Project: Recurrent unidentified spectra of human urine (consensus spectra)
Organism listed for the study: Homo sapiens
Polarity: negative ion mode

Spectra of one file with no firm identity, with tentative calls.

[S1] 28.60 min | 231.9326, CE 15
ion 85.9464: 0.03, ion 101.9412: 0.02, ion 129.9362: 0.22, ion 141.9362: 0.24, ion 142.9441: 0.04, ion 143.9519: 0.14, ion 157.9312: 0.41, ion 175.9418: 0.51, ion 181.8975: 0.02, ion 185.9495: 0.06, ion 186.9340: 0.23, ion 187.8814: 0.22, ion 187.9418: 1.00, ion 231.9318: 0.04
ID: Reads as inorganic or metal-containing ion. Confidence 0.80.

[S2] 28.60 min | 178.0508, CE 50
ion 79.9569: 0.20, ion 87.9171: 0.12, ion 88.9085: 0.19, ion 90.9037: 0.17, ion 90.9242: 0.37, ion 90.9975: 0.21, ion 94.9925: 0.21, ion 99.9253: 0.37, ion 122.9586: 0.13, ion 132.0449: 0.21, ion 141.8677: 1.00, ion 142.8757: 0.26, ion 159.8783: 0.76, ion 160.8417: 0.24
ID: Mass differences fit CH2O2 to 132.0449. Formula: undetermined. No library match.

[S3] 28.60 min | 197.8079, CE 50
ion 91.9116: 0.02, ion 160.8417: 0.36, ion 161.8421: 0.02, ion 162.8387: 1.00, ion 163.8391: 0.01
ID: Reads as inorganic or metal-containing ion. Confidence 0.80.

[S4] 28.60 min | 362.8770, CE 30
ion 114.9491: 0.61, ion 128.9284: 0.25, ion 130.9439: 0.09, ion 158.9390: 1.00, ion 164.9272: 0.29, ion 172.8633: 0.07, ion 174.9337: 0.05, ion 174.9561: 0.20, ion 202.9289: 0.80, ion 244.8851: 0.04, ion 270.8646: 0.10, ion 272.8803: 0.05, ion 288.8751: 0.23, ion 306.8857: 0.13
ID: Reads as inorganic or metal-containing ion. This scan alone may not settle the call. Confidence 0.78.

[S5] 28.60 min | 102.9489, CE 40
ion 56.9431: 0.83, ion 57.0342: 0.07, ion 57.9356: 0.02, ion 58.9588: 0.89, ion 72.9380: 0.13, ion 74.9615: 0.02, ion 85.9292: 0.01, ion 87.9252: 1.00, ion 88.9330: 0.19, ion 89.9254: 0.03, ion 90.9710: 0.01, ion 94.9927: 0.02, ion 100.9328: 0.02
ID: Mass differences fit CH2O to 72.9380, CO2 to 58.9588, CH2O2 to 56.9431. Formula: undetermined. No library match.

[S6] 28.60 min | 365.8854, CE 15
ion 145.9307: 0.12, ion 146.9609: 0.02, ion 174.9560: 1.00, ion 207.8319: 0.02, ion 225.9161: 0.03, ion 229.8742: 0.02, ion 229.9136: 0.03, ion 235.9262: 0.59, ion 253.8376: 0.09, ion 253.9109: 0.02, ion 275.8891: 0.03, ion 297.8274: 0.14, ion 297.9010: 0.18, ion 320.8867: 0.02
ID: Reads as inorganic or metal-containing ion. Confidence 0.80.

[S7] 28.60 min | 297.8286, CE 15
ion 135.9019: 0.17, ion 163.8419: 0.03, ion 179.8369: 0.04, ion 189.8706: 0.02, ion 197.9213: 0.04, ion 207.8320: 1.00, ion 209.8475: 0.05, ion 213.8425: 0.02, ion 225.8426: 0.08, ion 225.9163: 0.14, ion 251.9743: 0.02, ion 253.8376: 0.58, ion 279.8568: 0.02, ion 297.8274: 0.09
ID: Reads as inorganic or metal-containing ion. Confidence 0.80.

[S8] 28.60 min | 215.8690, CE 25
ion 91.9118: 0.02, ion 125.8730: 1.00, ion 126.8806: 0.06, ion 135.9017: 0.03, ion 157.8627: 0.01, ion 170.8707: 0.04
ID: Reads as inorganic or metal-containing ion. Confidence 0.80.

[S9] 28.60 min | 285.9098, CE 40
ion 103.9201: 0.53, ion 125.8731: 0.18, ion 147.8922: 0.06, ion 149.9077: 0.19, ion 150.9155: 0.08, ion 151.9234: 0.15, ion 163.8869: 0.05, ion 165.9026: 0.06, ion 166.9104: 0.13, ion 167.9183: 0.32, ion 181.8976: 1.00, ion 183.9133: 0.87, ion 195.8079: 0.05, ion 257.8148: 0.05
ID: Reads as inorganic or metal-containing ion. Confidence 0.80.

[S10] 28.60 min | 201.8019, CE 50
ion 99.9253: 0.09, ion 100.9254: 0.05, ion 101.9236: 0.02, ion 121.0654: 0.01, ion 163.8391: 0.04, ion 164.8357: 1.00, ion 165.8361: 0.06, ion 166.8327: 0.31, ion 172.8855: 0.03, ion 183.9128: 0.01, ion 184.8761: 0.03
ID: Reads as inorganic or metal-containing ion. Confidence 0.80.

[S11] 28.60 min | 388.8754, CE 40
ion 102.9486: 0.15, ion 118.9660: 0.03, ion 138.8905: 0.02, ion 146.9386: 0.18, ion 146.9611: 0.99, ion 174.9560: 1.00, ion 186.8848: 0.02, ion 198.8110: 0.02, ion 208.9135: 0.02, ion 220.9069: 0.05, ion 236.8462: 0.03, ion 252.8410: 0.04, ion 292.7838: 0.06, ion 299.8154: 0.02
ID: Reads as inorganic or metal-containing ion. Confidence 0.80.

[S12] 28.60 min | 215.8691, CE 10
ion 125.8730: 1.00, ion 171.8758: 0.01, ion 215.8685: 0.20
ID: Reads as inorganic or metal-containing ion. This scan alone may not settle the call. Confidence 0.78.

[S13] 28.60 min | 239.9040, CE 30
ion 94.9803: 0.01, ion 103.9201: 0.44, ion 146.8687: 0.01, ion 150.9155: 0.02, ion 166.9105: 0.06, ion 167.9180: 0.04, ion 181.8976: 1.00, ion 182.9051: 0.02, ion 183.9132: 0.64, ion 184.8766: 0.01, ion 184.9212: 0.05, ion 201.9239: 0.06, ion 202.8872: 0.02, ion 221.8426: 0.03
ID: Reads as inorganic or metal-containing ion. Confidence 0.80.

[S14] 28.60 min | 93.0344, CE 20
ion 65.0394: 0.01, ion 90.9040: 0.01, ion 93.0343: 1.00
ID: Ion C6H5O-, likely [M-H]- of C6H6O; structure open.

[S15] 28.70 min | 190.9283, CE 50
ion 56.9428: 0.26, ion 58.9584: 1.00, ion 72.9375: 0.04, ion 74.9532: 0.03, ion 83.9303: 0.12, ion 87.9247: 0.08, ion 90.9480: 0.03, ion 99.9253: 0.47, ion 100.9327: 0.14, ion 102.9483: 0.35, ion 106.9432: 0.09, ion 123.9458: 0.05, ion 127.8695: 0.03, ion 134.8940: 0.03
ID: Reads as inorganic or metal-containing ion. Confidence 0.80.

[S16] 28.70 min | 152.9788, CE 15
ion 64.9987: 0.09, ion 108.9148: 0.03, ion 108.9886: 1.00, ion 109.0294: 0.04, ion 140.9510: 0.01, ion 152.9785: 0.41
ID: Reads as inorganic or metal-containing ion. Confidence 0.80.

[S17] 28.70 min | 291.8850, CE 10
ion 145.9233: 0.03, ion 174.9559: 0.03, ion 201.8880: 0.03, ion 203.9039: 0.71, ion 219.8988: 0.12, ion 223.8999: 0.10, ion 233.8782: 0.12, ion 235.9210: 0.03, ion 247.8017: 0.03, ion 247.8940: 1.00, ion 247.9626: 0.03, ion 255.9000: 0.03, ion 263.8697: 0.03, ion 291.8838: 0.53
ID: Reads as inorganic or metal-containing ion. Confidence 0.80.

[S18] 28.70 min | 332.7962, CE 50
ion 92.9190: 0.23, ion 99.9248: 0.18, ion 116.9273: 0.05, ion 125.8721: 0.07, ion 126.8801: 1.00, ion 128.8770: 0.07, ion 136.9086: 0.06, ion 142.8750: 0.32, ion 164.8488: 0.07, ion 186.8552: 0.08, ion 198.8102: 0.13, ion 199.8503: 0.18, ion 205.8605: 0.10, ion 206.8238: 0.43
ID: Reads as inorganic or metal-containing ion. This scan alone may not settle the call. Confidence 0.78.

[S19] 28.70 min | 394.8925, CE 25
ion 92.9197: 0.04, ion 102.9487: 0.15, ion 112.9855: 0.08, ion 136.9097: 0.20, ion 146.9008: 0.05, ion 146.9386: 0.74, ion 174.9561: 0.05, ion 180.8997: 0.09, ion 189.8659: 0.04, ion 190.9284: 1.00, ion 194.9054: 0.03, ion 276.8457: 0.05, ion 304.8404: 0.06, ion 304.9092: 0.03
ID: Reads as inorganic or metal-containing ion. Confidence 0.80.

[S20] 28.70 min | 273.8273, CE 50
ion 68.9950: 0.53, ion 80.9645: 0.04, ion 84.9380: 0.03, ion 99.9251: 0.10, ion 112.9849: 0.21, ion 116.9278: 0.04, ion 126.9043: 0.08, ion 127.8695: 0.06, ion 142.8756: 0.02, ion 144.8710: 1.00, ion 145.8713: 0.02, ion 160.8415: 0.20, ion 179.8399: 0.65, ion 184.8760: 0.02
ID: Reads as inorganic or metal-containing ion. Confidence 0.80.

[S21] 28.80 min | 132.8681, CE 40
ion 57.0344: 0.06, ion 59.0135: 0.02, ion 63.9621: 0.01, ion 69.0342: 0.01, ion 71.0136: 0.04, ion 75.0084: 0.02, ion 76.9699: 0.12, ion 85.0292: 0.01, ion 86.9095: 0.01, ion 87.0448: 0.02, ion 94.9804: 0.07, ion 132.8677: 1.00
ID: Formula: undetermined. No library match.

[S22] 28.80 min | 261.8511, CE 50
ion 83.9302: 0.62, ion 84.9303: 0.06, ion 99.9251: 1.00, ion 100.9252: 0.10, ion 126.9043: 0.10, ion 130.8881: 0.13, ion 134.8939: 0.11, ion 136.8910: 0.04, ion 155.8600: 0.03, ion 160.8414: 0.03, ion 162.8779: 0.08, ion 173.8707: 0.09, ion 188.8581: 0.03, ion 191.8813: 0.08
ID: Reads as inorganic or metal-containing ion. Confidence 0.80.

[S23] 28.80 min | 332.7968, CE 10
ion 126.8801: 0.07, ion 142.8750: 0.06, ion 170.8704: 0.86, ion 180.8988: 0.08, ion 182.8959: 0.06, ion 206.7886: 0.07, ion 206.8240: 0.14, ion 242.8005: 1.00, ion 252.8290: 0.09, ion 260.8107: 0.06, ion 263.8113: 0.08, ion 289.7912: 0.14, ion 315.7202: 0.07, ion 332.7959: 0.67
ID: Reads as inorganic or metal-containing ion. Confidence 0.80.

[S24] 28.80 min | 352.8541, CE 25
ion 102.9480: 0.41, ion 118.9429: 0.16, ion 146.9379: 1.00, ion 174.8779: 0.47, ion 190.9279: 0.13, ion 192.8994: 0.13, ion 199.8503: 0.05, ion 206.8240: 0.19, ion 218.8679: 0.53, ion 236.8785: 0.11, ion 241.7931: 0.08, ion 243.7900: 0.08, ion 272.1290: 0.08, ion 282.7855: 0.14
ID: Reads as inorganic or metal-containing ion. Confidence 0.80.

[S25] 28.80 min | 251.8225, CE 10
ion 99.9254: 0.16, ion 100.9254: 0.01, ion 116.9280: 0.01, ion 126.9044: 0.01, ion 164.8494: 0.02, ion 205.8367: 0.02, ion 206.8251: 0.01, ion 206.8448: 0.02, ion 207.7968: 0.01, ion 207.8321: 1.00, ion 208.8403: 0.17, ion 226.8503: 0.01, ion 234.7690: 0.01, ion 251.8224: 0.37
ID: Reads as inorganic or metal-containing ion. Confidence 0.80.

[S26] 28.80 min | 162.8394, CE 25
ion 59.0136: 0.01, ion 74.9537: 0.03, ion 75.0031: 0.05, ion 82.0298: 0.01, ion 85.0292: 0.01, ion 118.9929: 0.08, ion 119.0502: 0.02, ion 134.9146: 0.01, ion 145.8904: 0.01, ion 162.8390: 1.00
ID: Formula: undetermined. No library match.

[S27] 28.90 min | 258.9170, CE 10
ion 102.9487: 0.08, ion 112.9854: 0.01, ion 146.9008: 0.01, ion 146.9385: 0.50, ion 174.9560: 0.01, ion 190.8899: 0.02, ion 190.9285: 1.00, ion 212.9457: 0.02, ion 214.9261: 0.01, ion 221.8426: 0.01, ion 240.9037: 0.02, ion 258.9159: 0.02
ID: Reads as inorganic or metal-containing ion. Confidence 0.80.

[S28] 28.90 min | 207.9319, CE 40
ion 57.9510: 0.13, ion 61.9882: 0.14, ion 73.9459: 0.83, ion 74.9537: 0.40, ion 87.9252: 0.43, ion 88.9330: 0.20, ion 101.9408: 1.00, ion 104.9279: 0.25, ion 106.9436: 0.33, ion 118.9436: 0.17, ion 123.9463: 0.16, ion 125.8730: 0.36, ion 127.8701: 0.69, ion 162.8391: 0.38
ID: Reads as inorganic or metal-containing ion. Confidence 0.80.

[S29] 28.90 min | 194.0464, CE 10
ion 93.0344: 0.01, ion 93.9468: 0.01, ion 100.0038: 0.01, ion 103.9313: 0.04, ion 104.9287: 0.01, ion 105.9467: 0.01, ion 131.9372: 0.01, ion 137.0241: 0.01, ion 147.9211: 0.14, ion 148.9186: 0.01, ion 149.9368: 0.07, ion 150.0560: 0.34 C8H8NO2-, ion 194.0459: 1.00 precursor
ID: Tentatively Salicyluric acid, O=C(O)CNC(=O)c1ccccc1O (C9H9NO4, [M-H]-). Confidence 0.56.
Possible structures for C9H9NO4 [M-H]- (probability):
- Salicyluric acid, O=C(O)CNC(=O)c1ccccc1O (56%)
- none of these (44%)
